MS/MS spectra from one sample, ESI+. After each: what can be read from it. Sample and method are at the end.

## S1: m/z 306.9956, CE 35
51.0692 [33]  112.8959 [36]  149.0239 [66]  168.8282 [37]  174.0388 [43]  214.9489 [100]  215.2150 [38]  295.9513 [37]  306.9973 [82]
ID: Likely inorganic or metal-containing ion. A better scan would help confirm this. The spectrum may be mixed. Eluted at 5.2 min.

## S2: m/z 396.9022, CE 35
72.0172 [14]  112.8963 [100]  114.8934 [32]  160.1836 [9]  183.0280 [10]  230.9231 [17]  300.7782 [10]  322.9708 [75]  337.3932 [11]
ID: Likely inorganic or metal-containing ion. Eluted at 5.2 min.

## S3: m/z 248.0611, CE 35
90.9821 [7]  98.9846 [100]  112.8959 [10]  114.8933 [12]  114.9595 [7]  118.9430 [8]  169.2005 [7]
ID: Tentatively glycero-3-phospho-(1'-glycerol), O=P(O)(OCC(O)CO)OCC(O)CO (C6H15O8P, [M+H]+). The selected precursor is its M+1 isotope peak. Eluted at 5.2 min.

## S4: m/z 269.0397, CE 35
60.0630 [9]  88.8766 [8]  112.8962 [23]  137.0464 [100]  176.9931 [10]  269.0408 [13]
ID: The ion is C6H15NaO8P+. This ion alone may not settle the call. Some main peaks are unassigned, so the spectrum may be mixed. Eluted at 5.3 min.

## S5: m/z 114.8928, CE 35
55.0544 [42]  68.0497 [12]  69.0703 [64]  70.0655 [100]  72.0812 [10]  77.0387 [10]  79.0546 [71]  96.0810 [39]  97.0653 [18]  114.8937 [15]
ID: Not annotated. The spectrum may be mixed. Eluted at 5.3 min.

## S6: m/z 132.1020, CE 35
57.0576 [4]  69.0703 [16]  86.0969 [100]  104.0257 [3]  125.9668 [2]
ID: Likely Isoleucine, CCC(C)C(N)C(=O)O or a close isomer (C6H13NO2, [M+H]+). Class: Carboxylic acids and derivatives. Eluted at 5.3 min.
Ranked candidates for C6H13NO2 [M+H]+: Isoleucine, CCC(C)C(N)C(=O)O 0.83; other 0.17
Peaks: 69.0703: C5H9+; 86.0969: C5H12N+

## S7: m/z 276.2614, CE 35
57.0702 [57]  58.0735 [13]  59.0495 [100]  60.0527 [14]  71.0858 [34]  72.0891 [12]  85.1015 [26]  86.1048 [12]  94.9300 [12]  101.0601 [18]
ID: Likely formula C16H34O3 ([M+H]+, ion C16H35O3+). The selected precursor is its M+1 isotope peak. Eluted at 5.3 min.

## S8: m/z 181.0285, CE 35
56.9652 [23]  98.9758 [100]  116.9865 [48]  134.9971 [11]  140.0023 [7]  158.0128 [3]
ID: Likely inorganic or metal-containing ion. Eluted at 5.3 min.

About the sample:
Sample origin: Vibrio cholerae
MS platform: Thermo Fusion Orbitrap
Study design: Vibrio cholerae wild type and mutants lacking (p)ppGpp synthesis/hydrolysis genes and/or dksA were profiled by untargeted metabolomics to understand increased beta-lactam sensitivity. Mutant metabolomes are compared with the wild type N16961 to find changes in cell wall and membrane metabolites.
Strain: N16961 background
Method: hilic pos
Material: bacterial cells
This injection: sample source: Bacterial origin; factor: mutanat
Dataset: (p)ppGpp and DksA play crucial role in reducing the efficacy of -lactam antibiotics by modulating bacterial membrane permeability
